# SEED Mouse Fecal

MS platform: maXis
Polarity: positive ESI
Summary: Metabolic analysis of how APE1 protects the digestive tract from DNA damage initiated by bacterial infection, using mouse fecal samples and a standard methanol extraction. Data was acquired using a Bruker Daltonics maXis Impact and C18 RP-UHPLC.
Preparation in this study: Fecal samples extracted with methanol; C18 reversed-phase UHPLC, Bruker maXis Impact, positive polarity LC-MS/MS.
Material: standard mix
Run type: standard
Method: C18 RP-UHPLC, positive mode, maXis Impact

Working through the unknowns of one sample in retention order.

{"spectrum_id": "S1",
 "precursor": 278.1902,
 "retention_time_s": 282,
 "peakList": [[233.1322, 100, "C18H17+ (C2H7N lost)"], [191.0854, 87, "C15H11+ (C5H13N lost)"], [218.1088, 63], [278.1902, 59, "C20H24N+ (precursor)"], [117.0698, 58, "C9H9+"], [205.1007, 51, "C16H13+ (C4H11N lost)"], [105.0699, 51, "C8H9+"], [155.0852, 40, "C12H11+"], [91.0543, 35, "C7H7+"], [179.0849, 32]]}
Assignment: Ion formula C20H24N+; adduct and structure open. Likely class: Dibenzocycloheptenes. This scan alone may not settle the call. (p = 0.98)

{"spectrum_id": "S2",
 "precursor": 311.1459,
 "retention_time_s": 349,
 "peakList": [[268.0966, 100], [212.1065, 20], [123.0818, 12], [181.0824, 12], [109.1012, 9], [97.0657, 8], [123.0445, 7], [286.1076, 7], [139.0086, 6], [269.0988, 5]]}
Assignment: Formula candidates: C16H23O6+ (61% of fragment height). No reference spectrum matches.

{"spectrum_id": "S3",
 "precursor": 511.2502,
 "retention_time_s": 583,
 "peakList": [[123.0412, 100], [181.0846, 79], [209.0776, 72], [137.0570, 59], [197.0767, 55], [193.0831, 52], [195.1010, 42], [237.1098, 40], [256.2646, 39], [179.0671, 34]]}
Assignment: Ion formula probably C22H35N6O8+. This spectrum alone may not be enough to confirm it. (p = 0.53).
Chance of each structure for C22H34N6O8 [M+H]+: CC(NC(=O)C1CCCN1C(=O)CNC(=O)C1CC(O)CN1C(=O)C1CCCN1C(=O)CN)C(=O)O, p=0.32; other, p=0.68

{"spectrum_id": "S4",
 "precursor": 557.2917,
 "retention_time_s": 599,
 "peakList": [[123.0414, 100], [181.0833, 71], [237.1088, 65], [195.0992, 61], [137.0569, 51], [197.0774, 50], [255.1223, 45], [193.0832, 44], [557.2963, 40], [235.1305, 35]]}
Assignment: Formula candidates: C26H46NaO11+ (100% of fragment height). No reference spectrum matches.

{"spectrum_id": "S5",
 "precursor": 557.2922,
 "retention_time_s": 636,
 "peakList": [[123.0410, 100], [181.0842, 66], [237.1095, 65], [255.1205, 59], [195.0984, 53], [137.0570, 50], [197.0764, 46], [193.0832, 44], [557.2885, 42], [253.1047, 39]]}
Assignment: Formula candidates: C26H46NaO11+ (100% of fragment height). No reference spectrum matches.

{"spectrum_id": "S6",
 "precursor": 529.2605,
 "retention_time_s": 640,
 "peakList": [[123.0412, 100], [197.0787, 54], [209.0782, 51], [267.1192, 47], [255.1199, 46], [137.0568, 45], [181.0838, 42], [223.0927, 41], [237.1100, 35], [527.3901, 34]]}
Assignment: Formula candidates: C24H42NaO11+ (91% of fragment height). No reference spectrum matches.

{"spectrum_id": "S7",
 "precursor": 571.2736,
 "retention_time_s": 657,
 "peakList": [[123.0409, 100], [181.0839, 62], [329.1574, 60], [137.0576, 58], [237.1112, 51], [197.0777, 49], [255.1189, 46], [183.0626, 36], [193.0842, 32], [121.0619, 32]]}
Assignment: Formula candidates: C26H44NaO12+ (95% of fragment height). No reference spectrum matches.

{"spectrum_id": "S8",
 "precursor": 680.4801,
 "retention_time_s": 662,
 "peakList": [[495.2658, 100, "C30H40O4P+"], [551.3273, 96, "C34H48O4P+"], [607.3918, 91, "C38H56O4P+ (C4H11N lost)"], [663.4523, 67, "C42H64O4P+ (NH3 lost)"], [552.3318, 38], [608.3918, 37, "C37H55NO4P+ (C5H12 lost)"], [664.4571, 29], [496.2722, 26], [123.0414, 19], [439.2059, 19, "C26H32O4P+"]]}
Assignment: Ion formula probably C42H67NO4P+. Likely class: Organic phosphoric acids and derivatives. (p = 0.86)

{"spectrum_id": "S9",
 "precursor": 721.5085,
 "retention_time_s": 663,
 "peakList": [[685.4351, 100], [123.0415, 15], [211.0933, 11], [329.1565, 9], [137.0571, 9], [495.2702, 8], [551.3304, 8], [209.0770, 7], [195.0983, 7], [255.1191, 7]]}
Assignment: Ion formula probably C44H70N2O4P+. This ion alone may not settle the call. Some main peaks are unassigned, so the spectrum may be mixed.

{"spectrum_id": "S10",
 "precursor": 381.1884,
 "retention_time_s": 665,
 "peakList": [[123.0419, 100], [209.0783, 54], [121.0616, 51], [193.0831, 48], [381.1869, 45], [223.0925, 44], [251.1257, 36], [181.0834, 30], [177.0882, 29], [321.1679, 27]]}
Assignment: Precursor loses C2H4O2 to 321.1679. Formula candidates: C18H30NaO7+ (96% of fragment height). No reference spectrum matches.

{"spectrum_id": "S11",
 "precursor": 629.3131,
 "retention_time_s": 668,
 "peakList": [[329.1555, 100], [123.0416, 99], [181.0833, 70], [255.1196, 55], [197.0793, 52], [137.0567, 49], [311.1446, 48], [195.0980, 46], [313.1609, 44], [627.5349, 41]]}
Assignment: Formula candidates: C29H50NaO13+ (95% of fragment height). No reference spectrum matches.

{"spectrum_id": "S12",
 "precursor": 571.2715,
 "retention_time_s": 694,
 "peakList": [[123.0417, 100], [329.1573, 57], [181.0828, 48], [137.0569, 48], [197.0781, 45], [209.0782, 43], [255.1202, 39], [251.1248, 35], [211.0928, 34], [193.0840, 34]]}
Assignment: Formula candidates: C26H44NaO12+ (100% of fragment height). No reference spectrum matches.

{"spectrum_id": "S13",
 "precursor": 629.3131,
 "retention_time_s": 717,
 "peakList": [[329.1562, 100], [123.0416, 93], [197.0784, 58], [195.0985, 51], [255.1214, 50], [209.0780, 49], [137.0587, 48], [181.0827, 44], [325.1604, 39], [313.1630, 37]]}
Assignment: Formula candidates: C29H50NaO13+ (96% of fragment height). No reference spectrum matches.

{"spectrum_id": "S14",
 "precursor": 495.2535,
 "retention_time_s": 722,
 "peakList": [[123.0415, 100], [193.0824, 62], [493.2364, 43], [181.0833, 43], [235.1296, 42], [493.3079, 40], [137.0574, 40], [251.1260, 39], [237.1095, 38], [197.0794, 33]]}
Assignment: Formula candidates: C24H40NaO9+ (95% of fragment height). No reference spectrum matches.

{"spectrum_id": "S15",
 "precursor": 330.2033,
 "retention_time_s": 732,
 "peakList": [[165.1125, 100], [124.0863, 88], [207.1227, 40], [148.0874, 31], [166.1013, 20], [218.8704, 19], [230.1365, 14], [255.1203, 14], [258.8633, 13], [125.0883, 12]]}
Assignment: Formula candidates: C15H28N3O5+ (67% of fragment height). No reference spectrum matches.
